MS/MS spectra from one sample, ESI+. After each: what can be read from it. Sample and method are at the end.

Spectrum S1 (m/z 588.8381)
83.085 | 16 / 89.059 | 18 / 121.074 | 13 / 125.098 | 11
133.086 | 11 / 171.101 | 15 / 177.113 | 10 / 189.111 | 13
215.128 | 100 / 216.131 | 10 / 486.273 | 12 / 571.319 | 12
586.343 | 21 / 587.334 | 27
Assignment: Low-mass fragments fit 133.086 C6H13O3+, 89.059 C4H9O2+. Retention time: 274 s.

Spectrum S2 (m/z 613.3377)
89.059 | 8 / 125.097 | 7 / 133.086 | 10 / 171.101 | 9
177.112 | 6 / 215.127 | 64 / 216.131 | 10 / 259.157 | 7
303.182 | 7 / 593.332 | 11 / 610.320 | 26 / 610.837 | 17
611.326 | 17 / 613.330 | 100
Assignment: Mass differences fit HF to 593.332. Low-mass fragments fit 133.086 C6H13O3+, 89.059 C4H9O2+. Retention time: 275 s.

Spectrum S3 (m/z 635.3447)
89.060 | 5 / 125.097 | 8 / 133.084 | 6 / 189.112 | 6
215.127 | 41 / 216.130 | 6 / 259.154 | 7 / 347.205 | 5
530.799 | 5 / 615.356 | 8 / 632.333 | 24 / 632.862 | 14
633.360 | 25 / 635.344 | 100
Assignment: Low-mass fragments fit 125.097 C8H13O+, 89.060 C4H9O2+. Retention time: 276 s.

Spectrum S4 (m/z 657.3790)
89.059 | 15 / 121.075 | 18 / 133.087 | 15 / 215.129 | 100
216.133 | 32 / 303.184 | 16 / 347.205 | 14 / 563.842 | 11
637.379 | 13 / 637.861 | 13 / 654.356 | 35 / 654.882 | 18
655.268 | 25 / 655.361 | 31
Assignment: Low-mass fragments fit 89.059 C4H9O2+. Retention time: 277 s.

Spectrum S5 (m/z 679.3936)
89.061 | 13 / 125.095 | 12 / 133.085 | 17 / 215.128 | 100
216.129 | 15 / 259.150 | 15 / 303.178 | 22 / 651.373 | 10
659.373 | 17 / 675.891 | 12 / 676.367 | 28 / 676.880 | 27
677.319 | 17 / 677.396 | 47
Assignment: Unassigned. Retention time: 278 s.

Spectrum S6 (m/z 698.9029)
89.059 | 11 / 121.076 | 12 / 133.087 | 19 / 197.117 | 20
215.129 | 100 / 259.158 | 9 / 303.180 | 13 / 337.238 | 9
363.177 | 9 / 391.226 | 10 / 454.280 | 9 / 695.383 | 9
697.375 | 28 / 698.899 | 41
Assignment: Low-mass fragments fit 121.076 C7H9N2+. Retention time: 278 s.

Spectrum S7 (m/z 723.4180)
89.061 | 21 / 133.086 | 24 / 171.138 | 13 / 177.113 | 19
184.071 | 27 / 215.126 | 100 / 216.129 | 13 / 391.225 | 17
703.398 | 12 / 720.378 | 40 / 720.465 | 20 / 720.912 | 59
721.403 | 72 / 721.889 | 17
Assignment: Low-mass fragments fit 171.138 C10H19O2+, 133.086 C6H13O3+. Retention time: 279 s.

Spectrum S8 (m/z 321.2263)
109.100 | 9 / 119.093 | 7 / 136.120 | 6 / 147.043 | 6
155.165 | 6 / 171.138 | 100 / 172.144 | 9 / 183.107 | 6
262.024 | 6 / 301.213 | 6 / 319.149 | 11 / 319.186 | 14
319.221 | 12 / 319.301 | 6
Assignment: Ion formula probably C16H33O6+. This scan alone may not settle the call. Retention time: 280 s.
Candidates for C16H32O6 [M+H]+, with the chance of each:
- 2-[2-[2-(2-hydroxyethoxy)ethoxy]ethoxy]ethyl octanoate, CCCCCCCC(=O)OCCOCCOCCOCCO, p=15%
- CCCCC(CC)C(=O)OCCOCCOCCOCCO, p=5%
- other, p=80%

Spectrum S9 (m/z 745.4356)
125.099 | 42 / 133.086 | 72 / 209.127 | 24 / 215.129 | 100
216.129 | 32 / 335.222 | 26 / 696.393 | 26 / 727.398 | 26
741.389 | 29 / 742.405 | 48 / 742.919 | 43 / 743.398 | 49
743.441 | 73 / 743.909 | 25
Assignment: Low-mass fragments fit 133.086 C6H13O3+. Retention time: 280 s.

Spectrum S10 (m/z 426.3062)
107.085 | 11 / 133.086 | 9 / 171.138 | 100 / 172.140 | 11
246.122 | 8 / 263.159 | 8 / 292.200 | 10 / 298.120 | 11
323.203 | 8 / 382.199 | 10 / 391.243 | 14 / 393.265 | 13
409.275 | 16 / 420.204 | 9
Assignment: Ion C20H44NO8+, likely [M+NH4]+ of C20H40O8; structure open. This scan alone may not settle the call. Retention time: 285 s.
Candidates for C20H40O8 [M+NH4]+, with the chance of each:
- CCCCCCCC(=O)OCCOCCOCCOCCOCCOCCO, p=29%
- CCCCC(CC)C(=O)OCCOCCOCCOCCOCCOCCO, p=24%
- other, p=47%

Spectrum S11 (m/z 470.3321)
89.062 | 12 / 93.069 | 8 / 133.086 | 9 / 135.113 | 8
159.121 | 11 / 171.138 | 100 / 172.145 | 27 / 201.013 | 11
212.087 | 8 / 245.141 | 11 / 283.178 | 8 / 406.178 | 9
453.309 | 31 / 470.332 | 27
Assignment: Ion C22H48NO9+, likely [M+NH4]+ of C22H44O9; structure open. This scan alone may not settle the call. Retention time: 286 s.
Candidates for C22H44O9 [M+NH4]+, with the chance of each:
- CCCCCCCC(=O)OCCOCCOCCOCCOCCOCCOCCO, p=44%
- CCCCC(CC)C(=O)OCCOCCOCCOCCOCCOCCOCCO, p=22%
- other, p=34%

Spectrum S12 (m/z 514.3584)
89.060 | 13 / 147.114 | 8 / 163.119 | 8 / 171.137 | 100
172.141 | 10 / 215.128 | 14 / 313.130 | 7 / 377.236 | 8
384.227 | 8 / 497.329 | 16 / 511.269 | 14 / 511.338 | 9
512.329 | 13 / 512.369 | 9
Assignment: Ion C24H52NO10+, likely [M+NH4]+ of C24H48O10; structure open. Likely class: Fatty Acyls. This scan alone may not settle the call. Retention time: 288 s.
Candidates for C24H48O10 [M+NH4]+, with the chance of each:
- CCCCCCCC(=O)OCCOCCOCCOCCOCCOCCOCCOCCO, p=38%
- CCCCC(CC)C(=O)OCCOCCOCCOCCOCCOCCOCCOCCO, p=21%
- other, p=41%

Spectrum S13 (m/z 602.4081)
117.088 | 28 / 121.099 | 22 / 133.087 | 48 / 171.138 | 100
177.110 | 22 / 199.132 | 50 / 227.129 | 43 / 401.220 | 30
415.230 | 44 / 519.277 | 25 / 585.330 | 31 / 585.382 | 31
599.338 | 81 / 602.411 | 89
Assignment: Mass differences fit NH3 to 585.382. Ion formula probably C28H60NO12+. This scan alone may not settle the call. Retention time: 290 s.

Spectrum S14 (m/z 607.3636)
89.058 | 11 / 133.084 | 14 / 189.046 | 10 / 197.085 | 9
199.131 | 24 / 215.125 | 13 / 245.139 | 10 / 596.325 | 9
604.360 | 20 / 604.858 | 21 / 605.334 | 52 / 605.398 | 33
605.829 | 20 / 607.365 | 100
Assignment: Ion formula probably C28H56NaO12+. Another ion of the same compound would help confirm this. Much of the strong signal is not assigned to this ion. Retention time: 291 s.

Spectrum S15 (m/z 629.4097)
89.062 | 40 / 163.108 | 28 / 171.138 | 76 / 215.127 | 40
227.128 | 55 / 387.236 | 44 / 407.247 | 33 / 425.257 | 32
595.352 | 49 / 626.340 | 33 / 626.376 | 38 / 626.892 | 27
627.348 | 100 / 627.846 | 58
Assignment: Ion formula probably C30H61O13+. This scan alone may not settle the call. Much of the strong signal is not assigned to this ion. Retention time: 291 s.

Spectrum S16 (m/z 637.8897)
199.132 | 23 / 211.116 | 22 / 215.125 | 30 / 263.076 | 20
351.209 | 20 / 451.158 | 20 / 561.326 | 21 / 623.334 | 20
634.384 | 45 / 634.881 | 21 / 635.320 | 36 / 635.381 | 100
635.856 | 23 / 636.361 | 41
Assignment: Unassigned. Retention time: 296 s.

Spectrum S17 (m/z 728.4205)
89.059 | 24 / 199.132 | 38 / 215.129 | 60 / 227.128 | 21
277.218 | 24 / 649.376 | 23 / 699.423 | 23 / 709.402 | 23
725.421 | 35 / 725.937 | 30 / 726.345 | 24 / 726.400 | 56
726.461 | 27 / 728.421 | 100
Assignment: Low-mass fragments fit 89.059 C4H9O2+. Retention time: 298 s.

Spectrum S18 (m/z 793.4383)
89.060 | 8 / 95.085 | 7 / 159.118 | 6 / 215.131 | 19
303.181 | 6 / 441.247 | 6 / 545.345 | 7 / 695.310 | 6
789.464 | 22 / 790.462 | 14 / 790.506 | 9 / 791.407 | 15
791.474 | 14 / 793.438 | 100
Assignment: Low-mass fragments fit 95.085 C7H11+, 89.060 C4H9O2+. Retention time: 309 s.

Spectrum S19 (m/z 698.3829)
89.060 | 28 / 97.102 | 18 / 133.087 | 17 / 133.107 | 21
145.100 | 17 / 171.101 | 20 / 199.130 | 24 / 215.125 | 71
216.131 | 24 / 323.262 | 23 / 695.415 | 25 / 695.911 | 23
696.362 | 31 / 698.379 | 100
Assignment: Low-mass fragments fit 89.060 C4H9O2+. Retention time: 310 s.

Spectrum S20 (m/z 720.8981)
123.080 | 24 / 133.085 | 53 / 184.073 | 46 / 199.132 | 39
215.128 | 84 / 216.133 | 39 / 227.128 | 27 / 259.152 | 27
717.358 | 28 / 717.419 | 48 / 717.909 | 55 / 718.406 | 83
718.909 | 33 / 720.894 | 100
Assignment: Low-mass fragments fit 123.080 C8H11O+. Retention time: 310 s.

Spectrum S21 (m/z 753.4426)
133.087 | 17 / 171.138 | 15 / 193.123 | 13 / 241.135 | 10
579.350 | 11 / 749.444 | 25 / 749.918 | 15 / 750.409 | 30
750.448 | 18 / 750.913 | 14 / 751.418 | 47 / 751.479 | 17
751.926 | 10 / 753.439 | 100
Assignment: Low-mass fragments fit 171.138 C10H19O2+. Retention time: 318 s.

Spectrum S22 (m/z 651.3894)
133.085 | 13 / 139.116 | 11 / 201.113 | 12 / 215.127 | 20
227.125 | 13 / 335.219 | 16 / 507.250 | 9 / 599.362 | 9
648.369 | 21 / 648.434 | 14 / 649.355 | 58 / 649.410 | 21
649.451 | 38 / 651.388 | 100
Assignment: Not annotated. Retention time: 318 s.

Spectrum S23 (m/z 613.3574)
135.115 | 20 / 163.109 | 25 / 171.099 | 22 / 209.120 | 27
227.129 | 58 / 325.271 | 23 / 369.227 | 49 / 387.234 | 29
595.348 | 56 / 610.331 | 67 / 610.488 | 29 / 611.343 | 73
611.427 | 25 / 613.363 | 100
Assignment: Mass differences fit H2O to 595.348. Ranked ion formulas (unconfirmed): C31H50N4NaO7+ (score 0.13, explains 75%). Retention time: 321 s.

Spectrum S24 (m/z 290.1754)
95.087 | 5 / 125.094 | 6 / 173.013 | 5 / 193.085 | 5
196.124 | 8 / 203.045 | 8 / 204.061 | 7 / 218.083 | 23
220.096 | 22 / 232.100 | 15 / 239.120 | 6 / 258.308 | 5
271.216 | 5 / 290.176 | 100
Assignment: Ion formula probably C17H24NO3+. Retention time: 324 s.

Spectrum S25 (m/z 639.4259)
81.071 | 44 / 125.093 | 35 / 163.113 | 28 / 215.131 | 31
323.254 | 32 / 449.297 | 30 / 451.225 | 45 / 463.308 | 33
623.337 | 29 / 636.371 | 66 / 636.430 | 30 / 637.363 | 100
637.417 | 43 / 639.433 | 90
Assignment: Not annotated. Retention time: 335 s.

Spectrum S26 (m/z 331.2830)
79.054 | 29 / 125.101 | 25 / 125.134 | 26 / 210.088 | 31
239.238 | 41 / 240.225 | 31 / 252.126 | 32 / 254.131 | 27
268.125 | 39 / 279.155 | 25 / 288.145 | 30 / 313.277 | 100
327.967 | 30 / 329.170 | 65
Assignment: Ion formula probably C19H39O4+. This scan alone may not settle the call. Retention time: 336 s.

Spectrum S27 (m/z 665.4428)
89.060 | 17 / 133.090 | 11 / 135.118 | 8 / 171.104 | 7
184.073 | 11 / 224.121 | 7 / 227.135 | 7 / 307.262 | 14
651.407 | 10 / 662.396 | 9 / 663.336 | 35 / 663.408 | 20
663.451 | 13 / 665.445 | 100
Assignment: Low-mass fragments fit 89.060 C4H9O2+. Retention time: 344 s.

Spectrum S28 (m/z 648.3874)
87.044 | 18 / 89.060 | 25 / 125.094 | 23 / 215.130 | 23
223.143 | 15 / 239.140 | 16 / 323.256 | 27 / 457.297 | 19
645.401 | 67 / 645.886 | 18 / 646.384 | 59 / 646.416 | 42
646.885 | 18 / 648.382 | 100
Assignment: Low-mass fragments fit 89.060 C4H9O2+, 87.044 C4H7O2+. Retention time: 353 s.

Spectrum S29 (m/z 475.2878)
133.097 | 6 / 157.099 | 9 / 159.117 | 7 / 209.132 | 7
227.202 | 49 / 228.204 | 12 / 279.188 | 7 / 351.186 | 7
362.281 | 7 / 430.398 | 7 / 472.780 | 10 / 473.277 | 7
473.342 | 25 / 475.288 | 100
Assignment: Low-mass fragments fit 159.117 C12H15+, 133.097 C5H13N2O2+. Retention time: 363 s.
